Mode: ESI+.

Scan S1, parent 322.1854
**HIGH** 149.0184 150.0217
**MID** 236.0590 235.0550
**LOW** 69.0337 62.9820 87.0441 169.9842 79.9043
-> Fragments with one fitting formula: 87.0441 C4H7O2+, 69.0337 C4H5O+. No formula scored well. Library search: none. Elutes at 3.1 min.

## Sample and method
Source given for the study: environmental samples
MS platform: Q Exactive
Method: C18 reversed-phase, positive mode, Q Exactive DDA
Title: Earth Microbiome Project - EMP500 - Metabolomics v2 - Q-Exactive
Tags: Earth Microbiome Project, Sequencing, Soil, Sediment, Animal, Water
